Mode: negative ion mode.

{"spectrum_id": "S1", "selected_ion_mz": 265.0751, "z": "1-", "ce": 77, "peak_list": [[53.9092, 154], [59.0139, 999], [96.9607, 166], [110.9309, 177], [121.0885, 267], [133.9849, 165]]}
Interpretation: Likely formula C10H18O6S ([M-H]-, ion C10H17O6S-). A better scan would help confirm this. Retention 420 s.
Assigned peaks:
- m/z 59.0139 C2H3O2-
- m/z 96.9607 HO4S-

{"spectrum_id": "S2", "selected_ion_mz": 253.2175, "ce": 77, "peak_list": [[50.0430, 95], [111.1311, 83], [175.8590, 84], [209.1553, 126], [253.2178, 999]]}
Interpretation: Likely formula C16H30O2 ([M-H]-, ion C16H29O2-). Retention 420 s.

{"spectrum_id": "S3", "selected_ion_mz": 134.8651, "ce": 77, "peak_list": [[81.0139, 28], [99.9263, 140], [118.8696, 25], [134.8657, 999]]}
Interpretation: Reads as inorganic or metal-containing ion. A better scan would help confirm this. The spectrum may be mixed. Retention 421 s.

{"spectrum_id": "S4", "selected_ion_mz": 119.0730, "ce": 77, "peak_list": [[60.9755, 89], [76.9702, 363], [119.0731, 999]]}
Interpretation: Reads as inorganic or metal-containing ion. The spectrum may be mixed. Retention 421 s.

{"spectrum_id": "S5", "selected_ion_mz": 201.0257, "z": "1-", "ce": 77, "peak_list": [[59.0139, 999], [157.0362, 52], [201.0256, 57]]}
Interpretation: Ranked ion formulas (unconfirmed): C5H13O4S2-, score 0.13. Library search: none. Retention 422 s.

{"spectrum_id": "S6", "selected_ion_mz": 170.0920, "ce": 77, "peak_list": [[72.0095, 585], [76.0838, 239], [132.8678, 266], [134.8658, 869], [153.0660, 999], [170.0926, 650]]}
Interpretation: Losses from the precursor: NH3 to 153.0660. Formula: undetermined. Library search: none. Retention 422 s.

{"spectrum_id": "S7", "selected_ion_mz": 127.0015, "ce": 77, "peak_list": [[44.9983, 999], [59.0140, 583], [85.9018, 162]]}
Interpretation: Reads as salt cluster ion (C3H4O4Na-). A better scan would help confirm this. Retention 422 s.

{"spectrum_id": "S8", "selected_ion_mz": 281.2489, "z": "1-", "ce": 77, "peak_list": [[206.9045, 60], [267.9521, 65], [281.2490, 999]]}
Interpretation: Ion formula C18H33O2-; adduct and structure open. A better scan would help confirm this. Retention 423 s.

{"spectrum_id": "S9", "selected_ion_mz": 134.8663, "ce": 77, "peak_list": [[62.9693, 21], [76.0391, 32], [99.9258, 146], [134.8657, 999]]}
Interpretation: Reads as inorganic or metal-containing ion. A better scan would help confirm this. The spectrum may be mixed. Retention 423 s.

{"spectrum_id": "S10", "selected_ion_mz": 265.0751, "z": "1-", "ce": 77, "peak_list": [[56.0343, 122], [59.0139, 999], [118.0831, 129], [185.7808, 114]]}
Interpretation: Tentative composition C10H17O6S-. Retention 424 s.
Assigned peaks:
- m/z 59.0139 C2H3O2-

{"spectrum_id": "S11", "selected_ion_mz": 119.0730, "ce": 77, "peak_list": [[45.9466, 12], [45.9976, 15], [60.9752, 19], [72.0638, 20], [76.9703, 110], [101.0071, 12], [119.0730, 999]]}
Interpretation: Reads as inorganic or metal-containing ion. A better scan would help confirm this. Retention 424 s.

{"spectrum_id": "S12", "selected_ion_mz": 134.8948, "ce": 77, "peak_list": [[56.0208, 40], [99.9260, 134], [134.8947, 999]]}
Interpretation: Reads as inorganic or metal-containing ion. A better scan would help confirm this. The spectrum may be mixed. Retention 425 s.

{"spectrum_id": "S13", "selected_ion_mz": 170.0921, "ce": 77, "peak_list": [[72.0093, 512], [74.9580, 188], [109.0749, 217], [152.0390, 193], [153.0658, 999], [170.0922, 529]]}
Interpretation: Losses from the precursor: NH3 to 153.0658. Formula: undetermined. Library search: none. Retention 425 s.

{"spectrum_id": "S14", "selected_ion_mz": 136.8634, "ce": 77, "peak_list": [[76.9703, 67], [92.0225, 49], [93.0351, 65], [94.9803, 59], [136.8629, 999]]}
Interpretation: Reads as inorganic or metal-containing ion. A better scan would help confirm this. The spectrum may be mixed. Retention 426 s.

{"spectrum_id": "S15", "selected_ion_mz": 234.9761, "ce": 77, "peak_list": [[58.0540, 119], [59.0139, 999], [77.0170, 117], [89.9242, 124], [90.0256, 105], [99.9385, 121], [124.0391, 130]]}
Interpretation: Reads as inorganic or metal-containing ion. A better scan would help confirm this. Retention 426 s.

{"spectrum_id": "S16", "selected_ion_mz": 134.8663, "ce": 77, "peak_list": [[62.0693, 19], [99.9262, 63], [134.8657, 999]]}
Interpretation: Reads as inorganic or metal-containing ion. A better scan would help confirm this. The spectrum may be mixed. Retention 427 s.

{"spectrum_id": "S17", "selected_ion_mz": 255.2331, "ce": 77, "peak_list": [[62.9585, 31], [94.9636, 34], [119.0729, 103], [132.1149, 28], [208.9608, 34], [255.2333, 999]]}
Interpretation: Tentative composition C16H31O2-. Retention 427 s.

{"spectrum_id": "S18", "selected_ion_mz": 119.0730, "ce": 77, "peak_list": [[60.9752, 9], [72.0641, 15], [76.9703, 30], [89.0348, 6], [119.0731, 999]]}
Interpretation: Reads as inorganic or metal-containing ion. A better scan would help confirm this. Retention 428 s.

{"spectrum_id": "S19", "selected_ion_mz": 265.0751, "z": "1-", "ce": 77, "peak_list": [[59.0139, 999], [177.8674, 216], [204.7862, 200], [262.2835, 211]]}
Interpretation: Likely formula C10H18O6S ([M-H]-, ion C10H17O6S-). A better scan would help confirm this. Retention 428 s.
Assigned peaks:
- m/z 59.0139 C2H3O2-

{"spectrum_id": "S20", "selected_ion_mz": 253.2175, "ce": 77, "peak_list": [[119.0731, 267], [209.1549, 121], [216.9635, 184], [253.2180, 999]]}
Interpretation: Tentative composition C16H29O2-. Retention 428 s.

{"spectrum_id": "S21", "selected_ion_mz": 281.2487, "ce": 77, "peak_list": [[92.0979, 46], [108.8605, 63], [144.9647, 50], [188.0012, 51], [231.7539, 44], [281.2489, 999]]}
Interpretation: Ion formula C18H33O2-; adduct and structure open. Retention 430 s.

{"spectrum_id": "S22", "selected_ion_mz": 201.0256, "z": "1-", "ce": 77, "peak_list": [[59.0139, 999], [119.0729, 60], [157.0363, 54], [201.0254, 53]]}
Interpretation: Ranked ion formulas (unconfirmed): C5H13O4S2-, score 0.11. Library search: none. Retention 431 s.

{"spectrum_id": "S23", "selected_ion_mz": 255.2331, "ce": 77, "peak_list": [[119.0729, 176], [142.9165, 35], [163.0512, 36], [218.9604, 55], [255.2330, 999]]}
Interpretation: Ion formula C16H31O2-; adduct and structure open. Retention 431 s.

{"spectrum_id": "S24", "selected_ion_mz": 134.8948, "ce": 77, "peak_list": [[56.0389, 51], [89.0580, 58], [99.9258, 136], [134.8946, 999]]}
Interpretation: Reads as inorganic or metal-containing ion. A better scan would help confirm this. The spectrum may be mixed. Retention 431 s.

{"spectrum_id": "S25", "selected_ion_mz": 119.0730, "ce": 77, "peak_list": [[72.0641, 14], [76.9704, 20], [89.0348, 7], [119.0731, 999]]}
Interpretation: Reads as inorganic or metal-containing ion. A better scan would help confirm this. Retention 432 s.

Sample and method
Organism: Escherichia coli
Mass spectrometer: Thermo Orbitrap Exploris 240
Sample metadata: material: bacterial cell pellet; dose: 4x MIC; time: 2 h; strain: clinical isolate
Data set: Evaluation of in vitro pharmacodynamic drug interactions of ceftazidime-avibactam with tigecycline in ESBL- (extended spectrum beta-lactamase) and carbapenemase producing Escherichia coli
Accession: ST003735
